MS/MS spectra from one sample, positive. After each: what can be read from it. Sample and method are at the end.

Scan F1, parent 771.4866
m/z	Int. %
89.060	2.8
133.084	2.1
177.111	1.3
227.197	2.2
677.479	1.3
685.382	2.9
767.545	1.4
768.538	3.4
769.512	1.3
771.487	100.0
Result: Ion formula probably C39H72NaO13+. A better scan would help confirm this. Retention 6.3 min.

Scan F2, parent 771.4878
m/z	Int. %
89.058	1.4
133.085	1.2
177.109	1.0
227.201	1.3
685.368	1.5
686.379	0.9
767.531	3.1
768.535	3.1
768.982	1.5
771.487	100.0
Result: Ion C39H72NaO13+, likely [M+Na]+ of C39H72O13; structure open. Retention 6.3 min.

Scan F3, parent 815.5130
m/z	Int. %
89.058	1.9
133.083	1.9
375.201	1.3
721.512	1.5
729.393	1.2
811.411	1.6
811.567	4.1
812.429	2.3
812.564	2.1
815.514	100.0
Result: Ion formula probably C41H76NaO14+. This ion alone may not settle the call. Retention 6.3 min.

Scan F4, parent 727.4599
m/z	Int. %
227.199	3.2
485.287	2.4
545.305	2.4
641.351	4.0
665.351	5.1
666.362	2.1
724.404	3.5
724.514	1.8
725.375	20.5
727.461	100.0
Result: Ion formula probably C37H68NaO12+. This ion alone may not settle the call. Retention 6.3 min.

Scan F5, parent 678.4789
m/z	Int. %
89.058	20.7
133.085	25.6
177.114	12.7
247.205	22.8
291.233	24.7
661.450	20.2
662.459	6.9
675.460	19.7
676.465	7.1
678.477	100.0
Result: Ion formula probably C35H68NO11+. (p = 0.89). Retention 6.3 min.
Annotated peaks: 678.477: C35H68NO11+ (precursor); 661.450: C35H65O11+ (loss of NH3); 291.233: C19H31O2+; 247.205: C17H27O+; 133.085: C6H13O3+

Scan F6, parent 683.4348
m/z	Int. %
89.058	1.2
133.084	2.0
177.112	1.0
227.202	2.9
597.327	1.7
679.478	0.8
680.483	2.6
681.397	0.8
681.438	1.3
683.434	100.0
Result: Ion formula probably C35H64NaO11+. This ion alone may not settle the call. Retention 6.3 min.

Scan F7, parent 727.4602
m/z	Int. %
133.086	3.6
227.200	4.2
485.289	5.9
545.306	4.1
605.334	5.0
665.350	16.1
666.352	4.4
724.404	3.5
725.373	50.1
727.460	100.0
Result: Composition C37H68NaO12+; not identified further. This ion alone may not settle the call. Retention 6.3 min.

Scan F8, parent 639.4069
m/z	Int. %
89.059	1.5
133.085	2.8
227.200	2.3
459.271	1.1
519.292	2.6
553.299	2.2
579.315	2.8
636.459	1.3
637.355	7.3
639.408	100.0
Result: Ion formula probably C33H60NaO10+. A better scan would help confirm this. Retention 6.4 min.

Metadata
Sample origin: Homo sapiens
Instrument: maXis
Study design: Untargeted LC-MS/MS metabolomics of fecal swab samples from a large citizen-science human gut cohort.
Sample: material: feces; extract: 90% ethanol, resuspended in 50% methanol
Dataset: AmericanGut3K dataset
